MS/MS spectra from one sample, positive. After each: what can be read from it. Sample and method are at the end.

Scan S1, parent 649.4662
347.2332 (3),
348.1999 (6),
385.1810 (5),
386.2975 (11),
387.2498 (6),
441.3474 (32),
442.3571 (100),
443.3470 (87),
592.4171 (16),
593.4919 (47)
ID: Tentative composition C42H64O3P+. The selected precursor is its M+2 isotope peak. Retention time: 64.3 min.

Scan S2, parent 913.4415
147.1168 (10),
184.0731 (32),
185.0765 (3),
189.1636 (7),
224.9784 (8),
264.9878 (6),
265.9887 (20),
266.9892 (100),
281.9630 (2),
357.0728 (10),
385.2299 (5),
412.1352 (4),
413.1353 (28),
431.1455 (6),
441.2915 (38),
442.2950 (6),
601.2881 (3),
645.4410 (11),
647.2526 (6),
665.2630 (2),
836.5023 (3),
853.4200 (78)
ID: Losses from the precursor: C2H4O2 to 853.4200. Low-mass fragments fit 147.1168 C11H15+. No formula scored well. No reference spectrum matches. Retention time: 64.5 min.

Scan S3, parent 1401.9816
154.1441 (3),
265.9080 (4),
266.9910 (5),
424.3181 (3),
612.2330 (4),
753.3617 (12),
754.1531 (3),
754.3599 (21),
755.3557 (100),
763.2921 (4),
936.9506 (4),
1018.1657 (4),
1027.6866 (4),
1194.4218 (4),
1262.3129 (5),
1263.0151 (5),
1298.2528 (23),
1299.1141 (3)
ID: Tentative composition C77H143O17P2+. Another ion of the same compound would help confirm this. Much of the strong signal is not assigned to this ion. Retention time: 64.5 min.

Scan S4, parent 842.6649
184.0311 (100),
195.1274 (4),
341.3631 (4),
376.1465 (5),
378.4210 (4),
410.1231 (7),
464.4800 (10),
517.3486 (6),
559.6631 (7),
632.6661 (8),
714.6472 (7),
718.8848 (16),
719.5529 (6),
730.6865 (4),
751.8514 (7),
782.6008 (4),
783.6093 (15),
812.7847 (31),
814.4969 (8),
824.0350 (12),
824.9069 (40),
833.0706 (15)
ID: A weak lead: PC 40:2, C48H92NO8P, [M+H]+. Retention time: 64.7 min.

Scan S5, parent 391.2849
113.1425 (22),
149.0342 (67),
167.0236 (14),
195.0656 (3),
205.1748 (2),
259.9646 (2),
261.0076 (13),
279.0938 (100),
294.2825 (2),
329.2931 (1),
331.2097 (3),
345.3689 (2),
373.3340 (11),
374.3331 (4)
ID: Tentative composition C24H39O4+. This scan alone may not settle the call. Much of the strong signal is not assigned to this ion. Retention time: 65.3 min.

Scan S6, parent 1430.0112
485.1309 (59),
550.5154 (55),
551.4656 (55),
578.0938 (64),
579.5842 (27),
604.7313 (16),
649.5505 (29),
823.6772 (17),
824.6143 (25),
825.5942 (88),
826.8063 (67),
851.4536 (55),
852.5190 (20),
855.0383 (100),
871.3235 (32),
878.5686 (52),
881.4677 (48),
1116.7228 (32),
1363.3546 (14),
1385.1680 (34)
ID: Tentative composition C79H147O17P2+. Another ion of the same compound would help confirm this. Much of the strong signal is not assigned to this ion. Retention time: 65.7 min.

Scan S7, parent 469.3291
213.1255 (58) <C13H18NaO+>,
329.2443 (100) <C20H34NaO2+>,
413.1480 (37),
451.4852 (54),
460.6879 (40)
ID: Tentative composition C28H46NaO4+. Confidence 0.54. Retention time: 66.2 min.

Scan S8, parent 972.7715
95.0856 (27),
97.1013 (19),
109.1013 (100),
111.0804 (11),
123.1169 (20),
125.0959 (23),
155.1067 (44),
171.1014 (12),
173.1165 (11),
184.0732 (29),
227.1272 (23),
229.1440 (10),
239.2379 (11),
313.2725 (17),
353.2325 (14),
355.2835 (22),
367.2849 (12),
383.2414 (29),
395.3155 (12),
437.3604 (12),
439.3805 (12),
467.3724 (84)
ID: Low-mass fragments fit 155.1067 C9H15O2+, 123.1169 C9H15+, 111.0804 C7H11O+, 109.1013 C8H13+, 97.1013 C7H13+, 95.0856 C7H11+. No formula scored well. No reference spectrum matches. Retention time: 66.3 min.

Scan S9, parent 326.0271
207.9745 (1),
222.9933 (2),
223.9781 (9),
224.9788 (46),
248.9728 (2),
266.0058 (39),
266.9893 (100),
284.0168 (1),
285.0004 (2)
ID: Losses from the precursor: C2H4O2 to 266.0058. Candidate ion formulas, none certain: C12H12N3O4S2+ 0.81. Top candidate: [M+H]+ of C12H11N3O4S2. Under C12H12N3O4S2+: peaks explained: 266.9893 C10H7N2O3S2+, 266.0058 C10H8N3O2S2+, 224.9788 C8H5N2O2S2+. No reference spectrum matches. Retention time: 66.3 min.

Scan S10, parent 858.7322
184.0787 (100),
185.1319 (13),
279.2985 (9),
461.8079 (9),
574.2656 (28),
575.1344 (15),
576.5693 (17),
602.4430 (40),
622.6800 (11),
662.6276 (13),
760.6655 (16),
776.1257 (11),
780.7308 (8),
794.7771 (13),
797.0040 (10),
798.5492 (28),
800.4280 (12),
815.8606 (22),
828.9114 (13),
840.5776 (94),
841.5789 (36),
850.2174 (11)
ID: Tentative composition C50H101NO7P+. Retention time: 66.6 min.

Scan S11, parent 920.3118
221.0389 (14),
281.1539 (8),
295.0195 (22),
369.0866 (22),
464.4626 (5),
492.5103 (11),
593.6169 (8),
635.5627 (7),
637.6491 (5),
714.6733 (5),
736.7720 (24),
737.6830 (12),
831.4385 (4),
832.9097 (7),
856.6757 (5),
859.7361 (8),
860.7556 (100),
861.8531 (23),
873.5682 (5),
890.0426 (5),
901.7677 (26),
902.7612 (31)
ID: Reads as siloxane background ion. This scan alone may not settle the call. Confidence 0.93. Retention time: 66.8 min.

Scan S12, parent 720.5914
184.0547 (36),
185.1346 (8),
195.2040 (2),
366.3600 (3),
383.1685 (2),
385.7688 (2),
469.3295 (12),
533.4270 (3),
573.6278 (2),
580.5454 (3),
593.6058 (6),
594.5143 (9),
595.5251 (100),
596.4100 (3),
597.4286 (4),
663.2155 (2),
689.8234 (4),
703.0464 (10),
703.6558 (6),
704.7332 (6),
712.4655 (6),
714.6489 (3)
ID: Tentative composition C40H83NO7P+. This scan alone may not settle the call. Retention time: 67.1 min.

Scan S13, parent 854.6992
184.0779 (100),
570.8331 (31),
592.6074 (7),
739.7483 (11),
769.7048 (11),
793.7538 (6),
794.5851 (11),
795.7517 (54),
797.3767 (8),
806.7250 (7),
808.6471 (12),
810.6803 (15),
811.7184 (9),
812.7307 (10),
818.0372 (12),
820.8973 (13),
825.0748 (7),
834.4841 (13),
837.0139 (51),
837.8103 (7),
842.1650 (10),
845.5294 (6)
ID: Tentative composition C50H97NO7P+. Retention time: 67.2 min.

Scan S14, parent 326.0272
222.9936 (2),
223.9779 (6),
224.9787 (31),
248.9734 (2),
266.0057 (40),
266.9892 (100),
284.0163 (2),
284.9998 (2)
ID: Losses from the precursor: C2H4O2 to 266.0057. Candidate ion formulas, none certain: C12H12N3O4S2+ 0.73. Top candidate: [M+H]+ of C12H11N3O4S2. Under C12H12N3O4S2+: assigned ions: 266.9892 C10H7N2O3S2+, 266.0057 C10H8N3O2S2+, 224.9787 C8H5N2O2S2+. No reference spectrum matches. Retention time: 67.3 min.

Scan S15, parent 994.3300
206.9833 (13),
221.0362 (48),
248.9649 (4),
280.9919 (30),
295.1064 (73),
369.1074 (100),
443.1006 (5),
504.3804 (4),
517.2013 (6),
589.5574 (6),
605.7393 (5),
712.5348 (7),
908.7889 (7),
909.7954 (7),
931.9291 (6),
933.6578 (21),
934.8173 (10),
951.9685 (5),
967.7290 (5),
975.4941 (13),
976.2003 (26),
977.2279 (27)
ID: Reads as siloxane background ion. This scan alone may not settle the call. Confidence 0.93. Retention time: 67.6 min.

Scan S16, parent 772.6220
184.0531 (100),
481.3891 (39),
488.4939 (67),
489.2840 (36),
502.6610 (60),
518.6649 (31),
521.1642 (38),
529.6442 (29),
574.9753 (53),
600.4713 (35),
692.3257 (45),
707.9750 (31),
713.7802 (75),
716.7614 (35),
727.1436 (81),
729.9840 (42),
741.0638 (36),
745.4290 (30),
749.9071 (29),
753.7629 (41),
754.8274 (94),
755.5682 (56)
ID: Likely the lipid PC O-36:2 (C44H86NO7P, [M+H]+). Retention time: 67.8 min.

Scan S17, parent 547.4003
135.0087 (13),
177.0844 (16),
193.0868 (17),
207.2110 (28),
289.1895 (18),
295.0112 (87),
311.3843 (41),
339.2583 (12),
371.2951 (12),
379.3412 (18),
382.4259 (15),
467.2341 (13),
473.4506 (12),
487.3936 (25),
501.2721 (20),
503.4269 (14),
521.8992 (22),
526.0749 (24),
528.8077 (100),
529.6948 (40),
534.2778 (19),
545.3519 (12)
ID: The ion is C33H55O6+. This scan alone may not settle the call. Retention time: 67.9 min.

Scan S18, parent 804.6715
184.0028 (100),
185.0090 (23),
186.0976 (11),
261.2901 (2),
311.3103 (2),
435.4423 (1),
507.5706 (5),
519.5864 (4) <C37H75+>,
521.5065 (1),
533.5270 (16),
547.6969 (9),
561.6484 (5),
619.7489 (2),
651.7030 (1),
663.4685 (2),
678.6577 (1),
708.1602 (1),
761.8510 (5),
769.2306 (3),
774.7079 (2),
786.7391 (7),
787.6895 (4)
ID: Tentative composition C49H90NO7+. Confidence 0.59. Retention time: 68.0 min.

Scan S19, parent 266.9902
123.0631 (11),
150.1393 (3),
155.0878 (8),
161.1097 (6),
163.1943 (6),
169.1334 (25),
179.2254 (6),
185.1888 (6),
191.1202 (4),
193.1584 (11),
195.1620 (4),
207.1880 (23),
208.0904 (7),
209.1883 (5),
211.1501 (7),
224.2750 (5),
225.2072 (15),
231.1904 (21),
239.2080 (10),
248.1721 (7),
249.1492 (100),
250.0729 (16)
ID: Reads as inorganic or metal-containing ion. This scan alone may not settle the call. Confidence 0.78. Retention time: 68.1 min.

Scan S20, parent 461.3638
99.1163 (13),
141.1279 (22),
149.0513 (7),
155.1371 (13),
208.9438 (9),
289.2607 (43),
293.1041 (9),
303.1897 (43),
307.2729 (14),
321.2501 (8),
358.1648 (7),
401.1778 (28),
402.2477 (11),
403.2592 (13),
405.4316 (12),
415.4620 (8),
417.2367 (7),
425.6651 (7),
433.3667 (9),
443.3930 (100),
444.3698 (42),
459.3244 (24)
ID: Tentative composition C29H49O4+. This scan alone may not settle the call. Retention time: 68.3 min.

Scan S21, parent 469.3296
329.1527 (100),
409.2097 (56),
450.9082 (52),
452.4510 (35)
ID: Tentative composition C28H46NaO4+. This scan alone may not settle the call. Retention time: 68.4 min.

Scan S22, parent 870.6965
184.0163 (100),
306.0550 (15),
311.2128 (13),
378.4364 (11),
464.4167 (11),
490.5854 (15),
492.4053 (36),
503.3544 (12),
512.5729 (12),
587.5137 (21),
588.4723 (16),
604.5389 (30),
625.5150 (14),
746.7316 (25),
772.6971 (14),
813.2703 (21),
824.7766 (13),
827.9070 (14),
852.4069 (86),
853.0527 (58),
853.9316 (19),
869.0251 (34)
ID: A weak lead: PC 42:2, C50H97NO8P, [M]+. Retention time: 68.6 min.

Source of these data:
Organism or sample type: Homo sapiens
Instrument: LTQ Orbitrap Velos
Material: cultured lung cells, lipid extract
Method: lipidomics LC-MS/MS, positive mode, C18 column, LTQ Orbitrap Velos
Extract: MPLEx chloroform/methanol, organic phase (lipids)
Strain: Calu-3
Time: 0 h
Treatment: mock infection
Study: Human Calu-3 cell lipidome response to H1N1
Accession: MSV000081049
